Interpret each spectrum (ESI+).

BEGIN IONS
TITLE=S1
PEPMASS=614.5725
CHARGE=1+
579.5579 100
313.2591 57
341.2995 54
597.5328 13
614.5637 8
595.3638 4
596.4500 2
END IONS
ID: Tentative composition C37H76NO5+. A better scan would help confirm this. Elutes at 1462 s.

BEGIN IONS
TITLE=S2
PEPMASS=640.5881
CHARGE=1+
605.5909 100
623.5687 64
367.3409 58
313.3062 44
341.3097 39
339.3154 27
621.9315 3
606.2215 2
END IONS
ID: Ion formula C39H78NO5+; adduct and structure open. Elutes at 1464 s.

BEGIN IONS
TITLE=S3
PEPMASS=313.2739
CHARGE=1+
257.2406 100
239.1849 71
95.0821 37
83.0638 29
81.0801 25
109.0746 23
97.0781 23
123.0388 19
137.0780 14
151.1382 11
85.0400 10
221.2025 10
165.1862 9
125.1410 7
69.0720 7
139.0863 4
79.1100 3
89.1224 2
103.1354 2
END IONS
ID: Tentative composition C19H37O3+. A better scan would help confirm this. Much of the strong signal is not assigned to this ion. Elutes at 1464 s.

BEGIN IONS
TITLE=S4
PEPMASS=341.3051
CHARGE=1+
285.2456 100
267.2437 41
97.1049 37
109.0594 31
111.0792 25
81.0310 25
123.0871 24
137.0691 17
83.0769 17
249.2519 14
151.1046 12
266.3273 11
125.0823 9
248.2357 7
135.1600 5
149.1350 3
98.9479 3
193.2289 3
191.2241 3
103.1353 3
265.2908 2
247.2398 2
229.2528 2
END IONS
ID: Ion formula C21H41O3+; adduct and structure open. A better scan would help confirm this. Much of the strong signal is not assigned to this ion. Elutes at 1466 s.

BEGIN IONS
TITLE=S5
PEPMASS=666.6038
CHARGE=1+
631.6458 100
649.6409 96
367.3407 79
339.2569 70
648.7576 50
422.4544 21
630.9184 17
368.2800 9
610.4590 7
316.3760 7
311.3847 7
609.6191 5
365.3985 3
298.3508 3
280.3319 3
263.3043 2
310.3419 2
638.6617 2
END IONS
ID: Tentative composition C41H80NO5+. A better scan would help confirm this. Much of the strong signal is not assigned to this ion. Elutes at 1467 s.

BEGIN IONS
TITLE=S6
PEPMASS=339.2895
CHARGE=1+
339.2902 100 C21H39O3+ precursor
97.1014 12 C7H13+
95.0857 12 C7H11+
135.1172 9 C10H15+
121.1014 9 C9H13+
109.1014 8 C8H13+
265.2532 6 C18H33O+ (C3H6O2 lost)
111.1171 5 C8H15+
149.1329 5 C11H17+ (C10H22O3 lost)
247.2427 5 C18H31+ (C3H8O3 lost)
123.1171 4 C9H15+
107.0859 3 C8H11+
93.0701 3 C7H9+
139.1121 3 C9H15O+
163.1486 2 C12H19+ (C9H20O3 lost)
111.0807 2 C7H11O+
125.0964 2 C8H13O+
97.0649 2 C6H9O+
153.1278 2 C10H17O+ (C11H22O2 lost)
177.1641 2 C13H21+ (C8H18O3 lost)
165.1643 2 C12H21+ (C9H18O3 lost)
151.1487 1 C11H19+ (C10H20O3 lost)
167.1437 1 C11H19O+ (C10H20O2 lost)
137.1329 1 C10H17+
99.0808 1 C6H11O+
191.1798 1 C14H23+ (C7H16O3 lost)
125.1326 1 C9H17+
181.1600 1
113.0962 1 C7H13O+
205.1954 1 C15H25+ (C6H14O3 lost)
179.1800 1 C13H23+ (C8H16O3 lost)
END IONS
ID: C21H39O3+; most likely C21H40O4 as [M+H-H2O]+. No structure assigned. Elutes at 1467 s.

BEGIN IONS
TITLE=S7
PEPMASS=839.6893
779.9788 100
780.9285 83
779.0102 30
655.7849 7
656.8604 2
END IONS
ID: Tentative composition C47H95N2NaO6P+. What was isolated is the M+2 isotope of that ion. Elutes at 1468 s.

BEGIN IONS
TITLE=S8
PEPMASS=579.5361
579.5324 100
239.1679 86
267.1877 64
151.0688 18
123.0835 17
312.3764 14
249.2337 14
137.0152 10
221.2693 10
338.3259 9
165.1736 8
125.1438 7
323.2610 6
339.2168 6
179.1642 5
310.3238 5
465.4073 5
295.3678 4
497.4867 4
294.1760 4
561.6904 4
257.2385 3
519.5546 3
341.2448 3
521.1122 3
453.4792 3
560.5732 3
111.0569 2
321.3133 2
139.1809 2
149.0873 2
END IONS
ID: Ion formula C37H71O4+; adduct and structure open. A better scan would help confirm this. Elutes at 1470 s.

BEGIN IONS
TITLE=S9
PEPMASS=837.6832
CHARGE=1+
654.6180 100
837.6904 49 C47H95N2NaO6P+ precursor
778.6107 47 C44H86NNaO6P+ (C3H9N lost)
146.9822 13 C2H5NaO4P+
92.9658 11
93.0771 3
632.6351 2
614.6268 2
END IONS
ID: Probably SM 42:1;O2, C47H95N2O6P, as [M+Na]+. Elutes at 1473 s.

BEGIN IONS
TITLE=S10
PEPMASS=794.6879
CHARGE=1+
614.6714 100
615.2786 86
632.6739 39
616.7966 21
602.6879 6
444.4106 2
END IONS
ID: A weak lead: HexCer 42:1;O2, C48H93NO8, [M+H-H2O]+. Elutes at 1475 s.

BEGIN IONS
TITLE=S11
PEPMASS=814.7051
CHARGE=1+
184.0737 100 C5H15NO4P+
264.2692 24 C18H34N+
265.2732 21
266.2766 6
686.5715 6
506.4062 5
643.6841 4
267.9129 4
593.2307 4
305.8902 4
181.1442 4
324.0673 4
568.5306 4
510.4162 4
221.8269 4
531.0319 4
143.0406 4
246.1174 3
149.1474 3
209.1207 3
185.0782 3
182.1967 3
161.0174 3
END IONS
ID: A weak lead: CerP 48:1;O2, C48H96NO6P, [M+H]+. Elutes at 1475 s.

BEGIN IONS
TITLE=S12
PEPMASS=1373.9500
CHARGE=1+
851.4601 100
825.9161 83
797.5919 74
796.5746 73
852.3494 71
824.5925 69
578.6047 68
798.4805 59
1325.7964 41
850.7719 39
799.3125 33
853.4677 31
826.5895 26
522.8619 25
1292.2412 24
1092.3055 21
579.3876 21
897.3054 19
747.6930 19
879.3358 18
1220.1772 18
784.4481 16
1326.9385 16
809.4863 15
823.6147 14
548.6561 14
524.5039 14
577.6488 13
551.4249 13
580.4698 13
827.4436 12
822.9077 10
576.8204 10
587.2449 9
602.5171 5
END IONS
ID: Tentative composition C75H139O17P2+. Another ion of the same compound would help confirm this. Much of the strong signal is not assigned to this ion. Elutes at 1479 s.

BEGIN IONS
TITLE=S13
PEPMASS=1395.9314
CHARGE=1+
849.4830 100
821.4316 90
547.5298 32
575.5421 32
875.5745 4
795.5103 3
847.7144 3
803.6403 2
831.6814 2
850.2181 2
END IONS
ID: Tentative composition C75H138NaO17P2+. A better scan would help confirm this. Much of the strong signal is not assigned to this ion. Elutes at 1480 s.

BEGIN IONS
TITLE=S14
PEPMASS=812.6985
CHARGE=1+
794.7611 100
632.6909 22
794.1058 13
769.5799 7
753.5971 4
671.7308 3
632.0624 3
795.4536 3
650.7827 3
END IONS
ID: Tentative composition C48H94NO8+. A better scan would help confirm this. Much of the strong signal is not assigned to this ion. Elutes at 1481 s.

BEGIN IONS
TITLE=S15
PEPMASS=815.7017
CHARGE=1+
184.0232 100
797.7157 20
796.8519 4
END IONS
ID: Tentative composition C47H96N2O6P+. Elutes at 1484 s.

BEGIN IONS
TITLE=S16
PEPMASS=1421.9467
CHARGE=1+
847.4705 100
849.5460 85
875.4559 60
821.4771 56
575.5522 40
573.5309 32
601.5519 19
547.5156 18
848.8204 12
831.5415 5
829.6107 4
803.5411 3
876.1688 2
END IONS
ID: Tentative composition C77H140NaO17P2+. Another ion of the same compound would help confirm this. Much of the strong signal is not assigned to this ion. Elutes at 1485 s.

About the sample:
Source: Homo sapiens
Mass spectrometer: LTQ Orbitrap Velos
Study design: Lipidomics of human HEK293T cells to see how SARS-CoV-2 changes host lipids. Cells were either infected with SARS-CoV-2 or mock-infected, or transfected with individual viral proteins or an empty vector control.
Sample metadata: material: cells; strain: HEK293T; time: 48 h; treatment: viral protein orf9b plasmid
Project: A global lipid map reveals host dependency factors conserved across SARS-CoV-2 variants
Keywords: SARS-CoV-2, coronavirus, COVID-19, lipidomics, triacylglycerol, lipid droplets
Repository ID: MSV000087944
